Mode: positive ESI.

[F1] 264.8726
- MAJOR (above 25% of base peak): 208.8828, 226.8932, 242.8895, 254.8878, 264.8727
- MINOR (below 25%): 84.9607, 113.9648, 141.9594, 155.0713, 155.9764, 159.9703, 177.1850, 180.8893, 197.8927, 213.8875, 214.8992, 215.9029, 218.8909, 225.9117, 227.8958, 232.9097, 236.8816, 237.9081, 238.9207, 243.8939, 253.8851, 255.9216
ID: Reads as inorganic or metal-containing ion. Eluted at 11.4 min.

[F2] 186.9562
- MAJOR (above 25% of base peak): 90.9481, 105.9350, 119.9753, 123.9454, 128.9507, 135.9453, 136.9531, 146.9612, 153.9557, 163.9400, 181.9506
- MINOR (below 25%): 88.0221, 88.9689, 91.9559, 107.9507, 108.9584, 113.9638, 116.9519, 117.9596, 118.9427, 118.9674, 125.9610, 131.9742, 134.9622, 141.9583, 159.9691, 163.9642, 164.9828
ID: Reads as inorganic or metal-containing ion. Eluted at 11.4 min.

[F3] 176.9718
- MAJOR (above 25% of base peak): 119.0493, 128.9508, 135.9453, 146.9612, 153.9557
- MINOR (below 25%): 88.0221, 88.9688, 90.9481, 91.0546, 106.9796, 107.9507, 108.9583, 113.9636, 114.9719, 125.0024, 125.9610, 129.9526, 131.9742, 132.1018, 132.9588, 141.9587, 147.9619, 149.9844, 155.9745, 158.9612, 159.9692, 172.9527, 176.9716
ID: Reads as inorganic or metal-containing ion. Eluted at 11.4 min.

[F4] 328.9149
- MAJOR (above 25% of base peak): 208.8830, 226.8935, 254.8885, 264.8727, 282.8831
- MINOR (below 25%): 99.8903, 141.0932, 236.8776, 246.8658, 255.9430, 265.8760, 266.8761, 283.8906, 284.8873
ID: Reads as inorganic or metal-containing ion. Eluted at 11.4 min.

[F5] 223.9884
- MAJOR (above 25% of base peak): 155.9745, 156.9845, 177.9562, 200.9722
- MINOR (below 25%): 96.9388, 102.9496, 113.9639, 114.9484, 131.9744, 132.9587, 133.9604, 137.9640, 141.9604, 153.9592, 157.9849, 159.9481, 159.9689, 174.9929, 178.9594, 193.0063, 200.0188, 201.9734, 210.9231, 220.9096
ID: Reads as inorganic or metal-containing ion. Eluted at 11.4 min.

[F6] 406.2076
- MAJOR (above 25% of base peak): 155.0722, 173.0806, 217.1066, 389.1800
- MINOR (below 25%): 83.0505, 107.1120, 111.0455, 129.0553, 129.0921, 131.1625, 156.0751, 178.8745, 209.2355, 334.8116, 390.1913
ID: Tentatively 1,4,7,14,17-pentaoxacyclotricosane-8,13,18,23-tetrone, O=C1CCCCC(=O)OCCOC(=O)CCCCC(=O)OCCOCCO1 or a related isomer (C18H28O9, [M+NH4]+). Eluted at 11.4 min.
Peaks: 111.0455 = C6H7O2+ | 129.0553 = C6H9O3+ | 129.0921 = C7H13O2+ | 217.1066 = C10H17O5+ | 389.1800 = C18H29O9+
Candidates for C18H28O9 [M+NH4]+, with the chance of each: 1,4,7,14,17-pentaoxacyclotricosane-8,13,18,23-tetrone, O=C1CCCCC(=O)OCCOC(=O)CCCCC(=O)OCCOCCO1, p=0.48 | other, p=0.52

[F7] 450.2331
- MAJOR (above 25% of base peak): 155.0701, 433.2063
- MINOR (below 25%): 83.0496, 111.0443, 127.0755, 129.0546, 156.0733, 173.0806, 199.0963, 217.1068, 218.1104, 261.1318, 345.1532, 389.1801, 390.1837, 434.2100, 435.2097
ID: Likely 1,4,7,14,17,20-hexaoxacyclohexacosane-8,13,21,26-tetrone, O=C1CCCCC(=O)OCCOCCOC(=O)CCCCC(=O)OCCOCCO1 (C20H32O10, [M+NH4]+). Likely class: Carboxylic acids and derivatives. Eluted at 11.4 min.
Peaks: 83.0496 = C5H7O+ | 111.0443 = C6H7O2+ | 217.1068 = C10H17O5+ | 389.1801 = C18H29O9+ | 433.2063 = C20H33O10+
Candidates for C20H32O10 [M+NH4]+, with the chance of each: 1,4,7,14,17,20-hexaoxacyclohexacosane-8,13,21,26-tetrone, O=C1CCCCC(=O)OCCOCCOC(=O)CCCCC(=O)OCCOCCO1, p=0.74 | other, p=0.26

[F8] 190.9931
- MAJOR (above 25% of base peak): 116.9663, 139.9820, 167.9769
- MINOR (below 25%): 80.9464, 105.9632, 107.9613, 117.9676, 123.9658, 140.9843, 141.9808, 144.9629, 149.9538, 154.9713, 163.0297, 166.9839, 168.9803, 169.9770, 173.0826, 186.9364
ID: Reads as inorganic or metal-containing ion. Eluted at 11.4 min.

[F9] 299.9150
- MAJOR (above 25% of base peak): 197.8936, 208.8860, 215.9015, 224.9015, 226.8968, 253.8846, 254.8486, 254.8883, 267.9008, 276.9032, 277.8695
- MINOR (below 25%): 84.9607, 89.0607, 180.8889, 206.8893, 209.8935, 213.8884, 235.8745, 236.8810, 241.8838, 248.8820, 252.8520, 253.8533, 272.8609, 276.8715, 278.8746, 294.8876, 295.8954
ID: Reads as inorganic or metal-containing ion. Eluted at 11.5 min.

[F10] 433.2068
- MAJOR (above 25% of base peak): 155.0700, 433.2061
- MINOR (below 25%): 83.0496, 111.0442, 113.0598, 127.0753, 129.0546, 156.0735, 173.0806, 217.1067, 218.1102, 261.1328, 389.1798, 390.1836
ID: Tentatively 1,4,7,14,17,20-hexaoxacyclohexacosane-8,13,21,26-tetrone, O=C1CCCCC(=O)OCCOCCOC(=O)CCCCC(=O)OCCOCCO1 (C20H32O10, [M+H]+). Eluted at 11.5 min.
Peaks: 83.0496 = C5H7O+ | 111.0442 = C6H7O2+ | 127.0753 = C7H11O2+ | 129.0546 = C6H9O3+ | 217.1067 = C10H17O5+ | 389.1798 = C18H29O9+ | 433.2061 = precursor
Candidates for C20H32O10 [M+H]+, with the chance of each: 1,4,7,14,17,20-hexaoxacyclohexacosane-8,13,21,26-tetrone, O=C1CCCCC(=O)OCCOCCOC(=O)CCCCC(=O)OCCOCCO1, p=0.67 | other, p=0.33

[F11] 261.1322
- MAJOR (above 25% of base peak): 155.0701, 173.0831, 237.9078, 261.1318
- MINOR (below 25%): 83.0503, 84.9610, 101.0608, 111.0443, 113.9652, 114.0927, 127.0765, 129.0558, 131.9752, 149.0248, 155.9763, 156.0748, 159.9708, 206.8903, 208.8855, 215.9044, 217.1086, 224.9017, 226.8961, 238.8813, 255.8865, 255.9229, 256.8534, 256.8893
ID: Reads as magnesium adduct ion (MgC12H19N3O2+). Eluted at 11.5 min.

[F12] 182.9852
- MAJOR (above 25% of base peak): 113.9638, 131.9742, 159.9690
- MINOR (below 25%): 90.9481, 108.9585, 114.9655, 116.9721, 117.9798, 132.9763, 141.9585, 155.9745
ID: Reads as inorganic or metal-containing ion. Eluted at 11.5 min.

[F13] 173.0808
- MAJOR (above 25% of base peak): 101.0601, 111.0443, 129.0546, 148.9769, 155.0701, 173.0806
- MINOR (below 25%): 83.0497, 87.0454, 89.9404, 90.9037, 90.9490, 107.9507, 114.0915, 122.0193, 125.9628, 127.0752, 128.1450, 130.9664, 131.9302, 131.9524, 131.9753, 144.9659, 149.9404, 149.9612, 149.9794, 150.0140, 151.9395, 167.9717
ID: Composition C8H13O4+; not identified further. May be an in-source fragment. Eluted at 11.5 min.

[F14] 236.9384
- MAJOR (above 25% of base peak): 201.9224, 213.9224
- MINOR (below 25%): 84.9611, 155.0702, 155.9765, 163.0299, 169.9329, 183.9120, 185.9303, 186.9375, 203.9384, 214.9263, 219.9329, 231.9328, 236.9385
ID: Reads as inorganic or metal-containing ion. Eluted at 11.5 min.

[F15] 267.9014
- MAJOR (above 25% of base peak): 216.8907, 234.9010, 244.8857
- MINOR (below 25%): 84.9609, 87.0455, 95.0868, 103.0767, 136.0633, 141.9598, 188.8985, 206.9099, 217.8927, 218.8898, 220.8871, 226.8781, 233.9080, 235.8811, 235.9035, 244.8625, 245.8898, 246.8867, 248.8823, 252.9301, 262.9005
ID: Reads as inorganic or metal-containing ion. Eluted at 11.5 min.

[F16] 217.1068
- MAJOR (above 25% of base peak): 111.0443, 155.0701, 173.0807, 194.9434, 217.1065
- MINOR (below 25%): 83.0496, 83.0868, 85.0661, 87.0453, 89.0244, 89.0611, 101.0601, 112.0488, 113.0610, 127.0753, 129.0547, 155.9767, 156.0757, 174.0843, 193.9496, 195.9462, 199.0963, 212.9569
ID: Ion formula probably C10H17O5+. Eluted at 11.5 min.
Peaks: 83.0496 = C5H7O+ | 89.0611 = C4H9O2+ | 101.0601 = C5H9O2+ | 111.0443 = C6H7O2+ | 127.0753 = C7H11O2+ | 129.0547 = C6H9O3+ | 199.0963 = C10H15O4+ | 217.1065 = precursor

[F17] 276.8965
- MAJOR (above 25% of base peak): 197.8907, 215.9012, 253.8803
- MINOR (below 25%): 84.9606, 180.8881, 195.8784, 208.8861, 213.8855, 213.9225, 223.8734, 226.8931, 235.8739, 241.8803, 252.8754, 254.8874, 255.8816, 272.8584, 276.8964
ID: Reads as inorganic or metal-containing ion. Eluted at 11.5 min.

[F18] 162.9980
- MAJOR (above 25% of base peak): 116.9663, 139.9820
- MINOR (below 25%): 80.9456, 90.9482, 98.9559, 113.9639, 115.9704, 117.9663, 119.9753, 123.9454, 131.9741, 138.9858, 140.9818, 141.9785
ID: Reads as inorganic or metal-containing ion. Eluted at 11.5 min.

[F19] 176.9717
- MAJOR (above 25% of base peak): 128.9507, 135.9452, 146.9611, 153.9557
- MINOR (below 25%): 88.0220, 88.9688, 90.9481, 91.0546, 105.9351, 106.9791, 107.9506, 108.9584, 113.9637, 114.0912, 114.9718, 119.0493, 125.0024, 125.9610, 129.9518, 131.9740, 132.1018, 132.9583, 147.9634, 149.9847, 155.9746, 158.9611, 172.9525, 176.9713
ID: Reads as inorganic or metal-containing ion. Eluted at 11.5 min.

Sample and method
Source: Homo sapiens
Acquired on: Q Exactive
Study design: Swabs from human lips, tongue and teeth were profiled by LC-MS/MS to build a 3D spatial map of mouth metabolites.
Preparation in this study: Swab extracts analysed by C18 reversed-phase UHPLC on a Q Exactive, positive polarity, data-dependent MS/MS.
Method: C18 RP-UHPLC, Q Exactive, positive mode
Material: mouth swab
Data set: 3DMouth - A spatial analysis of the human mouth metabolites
Keywords: Human, Swab, Mouth, Teeth
